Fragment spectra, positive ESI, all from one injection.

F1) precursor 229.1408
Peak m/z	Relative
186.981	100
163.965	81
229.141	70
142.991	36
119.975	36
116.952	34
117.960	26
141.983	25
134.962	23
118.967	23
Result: Likely inorganic or metal-containing ion. Eluted at 599 s.

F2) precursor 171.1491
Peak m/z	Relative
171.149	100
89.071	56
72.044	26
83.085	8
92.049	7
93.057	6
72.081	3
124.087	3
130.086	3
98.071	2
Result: C9H19N2O+; most likely C9H18N2O as [M+H]+. No structure assigned. Eluted at 601 s.
Chance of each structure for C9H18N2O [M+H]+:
3-Cyclohexyl-1,1-dimethylurea, CN(C)C(=O)NC1CCCCC1 0.35
not listed 0.65
Annotated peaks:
72.044: C3H6NO+ (C6H13N lost)
72.081: C4H10N+ (C5H9NO lost)
83.085: C6H11+ (C3H8N2O lost)
89.071: C3H9N2O+ (C6H10 lost)
92.049: C6H6N+ (C3H13NO lost)
93.057: C6H7N+•
171.149: precursor

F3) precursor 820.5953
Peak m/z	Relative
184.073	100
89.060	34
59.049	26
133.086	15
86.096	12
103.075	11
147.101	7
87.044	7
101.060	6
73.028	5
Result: Low-mass fragments fit 147.101 C7H15O3+, 133.086 C6H13O3+, 103.075 C5H11O2+, 101.060 C5H9O2+, 89.060 C4H9O2+, 87.044 C4H7O2+, 86.096 C5H12N+, 73.028 C3H5O2+, 59.049 C3H7O+. Commonly read as 89.060 (polyethylene glycol unit), though other structures fit. Eluted at 603 s.

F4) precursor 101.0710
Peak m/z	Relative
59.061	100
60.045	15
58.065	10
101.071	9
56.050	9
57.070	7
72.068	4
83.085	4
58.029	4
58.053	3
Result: C4H9N2O+; most likely C4H8N2O as [M+H]+. No structure assigned. Eluted at 604 s.
Annotated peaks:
56.050: C3H6N+ (CH3NO lost)
58.065: C3H8N+ (HNCO lost)
59.061: C2H7N2+ (C2H2O lost)
60.045: C2H6NO+ (C2H3N lost)
101.071: precursor

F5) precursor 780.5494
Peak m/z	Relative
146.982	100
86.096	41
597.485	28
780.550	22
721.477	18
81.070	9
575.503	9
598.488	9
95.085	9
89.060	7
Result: C42H80NNaO8P+; most likely C42H80NO8P as [M+Na]+. No structure assigned. Likely class: Glycerophospholipids. Eluted at 604 s.
Annotated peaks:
81.070: C6H9+
86.096: C5H12N+
95.085: C7H11+
146.982: C2H5NaO4P+
721.477: C39H71NaO8P+ (C3H9N lost)
780.550: precursor

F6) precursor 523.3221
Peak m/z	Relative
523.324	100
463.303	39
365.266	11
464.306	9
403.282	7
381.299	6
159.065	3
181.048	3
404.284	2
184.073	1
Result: Tentatively 2,3-diacetyloxypropyl 12-acetyloxyoctadecanoate, CCCCCCC(CCCCCCCCCCC(=O)OCC(COC(C)=O)OC(C)=O)OC(C)=O or a related isomer (C27H48O8, [M+Na]+). Eluted at 609 s.
Chance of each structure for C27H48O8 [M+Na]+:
2,3-diacetyloxypropyl 12-acetyloxyoctadecanoate, CCCCCCC(CCCCCCCCCCC(=O)OCC(COC(C)=O)OC(C)=O)OC(C)=O 0.32
1,3-diacetyloxypropan-2-yl 12-acetyloxyoctadecanoate, CCCCCCC(CCCCCCCCCCC(=O)OC(COC(C)=O)COC(C)=O)OC(C)=O 0.07
CCCCCCCC(CCCCCCCCCC(=O)OCC(COC(C)=O)OC(C)=O)OC(C)=O 0.06
2,3-diacetyloxypropyl 3-acetyloxyoctadecanoate, CCCCCCCCCCCCCCCC(CC(=O)OCC(COC(C)=O)OC(C)=O)OC(C)=O 0.03
not listed 0.52
Annotated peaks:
159.065: C7H11O4+
181.048: C7H10NaO4+
365.266: C20H38NaO4+
381.299: C23H41O4+
403.282: C23H40NaO4+
463.303: C25H44NaO6+ (C2H4O2 lost)
523.324: precursor

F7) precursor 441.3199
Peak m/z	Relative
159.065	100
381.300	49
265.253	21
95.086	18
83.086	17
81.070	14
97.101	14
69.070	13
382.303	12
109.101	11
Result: C25H45O6+; most likely C25H44O6 as [M+H]+. No structure assigned. Likely class: Glycerolipids. Eluted at 611 s.
Annotated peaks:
69.070: C5H9+
81.070: C6H9+
83.086: C6H11+
95.086: C7H11+
97.101: C7H13+
109.101: C8H13+
159.065: C7H11O4+
265.253: C18H33O+
381.300: C23H41O4+ (C2H4O2 lost)

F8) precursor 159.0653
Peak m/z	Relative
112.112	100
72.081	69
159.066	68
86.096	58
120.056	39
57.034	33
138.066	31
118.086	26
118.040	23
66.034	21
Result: Low-mass fragments fit 120.056 C6H6N3+, 118.040 C6H4N3+, 66.034 C4H4N+, 57.034 C3H5O+. Eluted at 611 s.

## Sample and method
Organism: Baboon
Mass spectrometer: Q Exactive
Preparation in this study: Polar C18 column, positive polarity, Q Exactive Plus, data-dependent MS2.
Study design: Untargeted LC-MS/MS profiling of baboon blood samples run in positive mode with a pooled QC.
Material: blood
Method: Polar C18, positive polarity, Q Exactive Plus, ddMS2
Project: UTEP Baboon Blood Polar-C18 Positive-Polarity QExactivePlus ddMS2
